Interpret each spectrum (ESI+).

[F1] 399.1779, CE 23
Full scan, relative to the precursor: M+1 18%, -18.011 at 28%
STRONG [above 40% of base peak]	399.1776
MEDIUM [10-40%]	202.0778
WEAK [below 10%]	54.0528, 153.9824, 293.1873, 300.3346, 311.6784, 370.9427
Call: Tentative formulas, best first: C16H32O9P+ 0.29. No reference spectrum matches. tR 1549 s.

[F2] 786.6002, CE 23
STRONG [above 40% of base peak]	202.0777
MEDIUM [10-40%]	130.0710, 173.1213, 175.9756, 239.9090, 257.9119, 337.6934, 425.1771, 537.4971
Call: Best ion formula, uncertain: C44H85NO8P+. tR 1535 s.

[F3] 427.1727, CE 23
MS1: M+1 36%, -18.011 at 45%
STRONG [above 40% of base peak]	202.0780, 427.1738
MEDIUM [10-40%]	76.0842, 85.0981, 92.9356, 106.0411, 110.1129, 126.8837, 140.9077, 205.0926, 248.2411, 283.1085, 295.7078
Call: Tentative formulas, best first: C17H32O10P+ 0.16. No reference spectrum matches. tR 1487 s.

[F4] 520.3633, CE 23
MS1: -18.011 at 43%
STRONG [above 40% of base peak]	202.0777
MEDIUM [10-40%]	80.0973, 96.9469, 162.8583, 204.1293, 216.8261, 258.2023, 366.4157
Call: Best ion formula, uncertain: C30H50NO6+. Much of the strong signal is not assigned to this ion. tR 1358 s.

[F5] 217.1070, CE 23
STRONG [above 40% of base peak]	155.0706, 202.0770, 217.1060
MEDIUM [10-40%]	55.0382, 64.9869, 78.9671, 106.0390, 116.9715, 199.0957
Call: Best ion formula, uncertain: C10H17O5+. tR 1401 s.

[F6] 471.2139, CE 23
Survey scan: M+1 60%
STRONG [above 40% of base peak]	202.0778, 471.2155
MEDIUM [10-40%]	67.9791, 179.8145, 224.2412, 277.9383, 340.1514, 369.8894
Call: No confident formula. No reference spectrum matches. tR 1390 s.

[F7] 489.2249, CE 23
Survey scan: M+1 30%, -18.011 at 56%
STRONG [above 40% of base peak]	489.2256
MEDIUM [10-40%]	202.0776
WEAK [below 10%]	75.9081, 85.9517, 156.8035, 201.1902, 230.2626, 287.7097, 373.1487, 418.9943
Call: Tentative formulas, best first: C23H38O9P+ 0.12. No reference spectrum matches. tR 1555 s.

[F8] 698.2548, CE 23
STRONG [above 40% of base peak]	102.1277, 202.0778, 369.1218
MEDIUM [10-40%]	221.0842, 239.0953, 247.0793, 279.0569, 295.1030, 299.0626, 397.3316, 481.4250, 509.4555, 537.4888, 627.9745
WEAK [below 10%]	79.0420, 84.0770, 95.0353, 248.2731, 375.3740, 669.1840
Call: No confident formula. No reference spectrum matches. The spectrum may be mixed. tR 1238 s.

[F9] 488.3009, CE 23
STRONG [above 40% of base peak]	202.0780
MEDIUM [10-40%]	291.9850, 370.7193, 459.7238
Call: Best ion formula, uncertain: C28H42NO6+. Estimated probability 0.60. The spectrum may be mixed. tR 1221 s.
Ranked candidates for C28H38O6 [M+NH4]+: Withanolide D, CC1=C(C)C(=O)OC(C(C)(O)C2CCC3C4CC5OC56C(O)C=CC(=O)C6(C)C4CCC32C)C1 (0.32) | not listed (0.68)

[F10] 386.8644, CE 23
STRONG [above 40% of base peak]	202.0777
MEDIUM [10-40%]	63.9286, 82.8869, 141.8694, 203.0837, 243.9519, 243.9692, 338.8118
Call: Likely inorganic or metal-containing ion. Estimated probability 0.65. tR 1415 s.

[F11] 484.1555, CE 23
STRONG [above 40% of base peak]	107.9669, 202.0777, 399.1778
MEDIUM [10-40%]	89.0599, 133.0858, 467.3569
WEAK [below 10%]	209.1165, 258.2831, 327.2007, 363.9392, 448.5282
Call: No confident formula. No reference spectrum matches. The spectrum may be mixed. tR 1229 s.

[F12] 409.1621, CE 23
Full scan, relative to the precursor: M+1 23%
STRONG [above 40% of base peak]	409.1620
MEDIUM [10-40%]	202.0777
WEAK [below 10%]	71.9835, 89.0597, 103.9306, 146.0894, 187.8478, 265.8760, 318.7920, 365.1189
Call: Best ion formula, uncertain: C22H26NaO6+. Another ion of the same compound would help confirm this. Estimated probability 0.72. tR 1305 s.

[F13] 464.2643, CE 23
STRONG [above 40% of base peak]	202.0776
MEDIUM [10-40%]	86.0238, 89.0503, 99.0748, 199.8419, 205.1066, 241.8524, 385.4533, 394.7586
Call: Tentative formulas, best first: C25H38NO7+ 0.22. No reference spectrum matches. tR 1470 s.

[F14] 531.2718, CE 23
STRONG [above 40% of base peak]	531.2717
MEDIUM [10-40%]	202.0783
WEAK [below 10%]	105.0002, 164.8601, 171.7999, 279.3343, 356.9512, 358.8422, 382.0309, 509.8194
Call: Tentative formulas, best first: C34H40FO2S+ 0.10. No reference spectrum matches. The spectrum may be mixed. tR 1233 s.

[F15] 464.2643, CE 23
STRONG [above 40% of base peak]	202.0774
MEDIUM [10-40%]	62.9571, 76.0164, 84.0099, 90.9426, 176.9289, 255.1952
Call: Tentative formulas, best first: C25H38NO7+ 0.09. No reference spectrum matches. tR 1422 s.

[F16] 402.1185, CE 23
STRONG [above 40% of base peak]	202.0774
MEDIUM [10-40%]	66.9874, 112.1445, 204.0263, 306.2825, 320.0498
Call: Tentative formulas, best first: C20H20NO8+ 0.36. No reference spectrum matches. The spectrum may be mixed. tR 1394 s.

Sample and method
Source: Homo sapiens
MS platform: Thermo Orbitrap Exploris 240
Material: cultured fibroblast cells
Strain: HFF-hTERT fibroblasts
Time: 24 hours post infection
Treatment: HCMV infection (TB40/E-GFP)
Project: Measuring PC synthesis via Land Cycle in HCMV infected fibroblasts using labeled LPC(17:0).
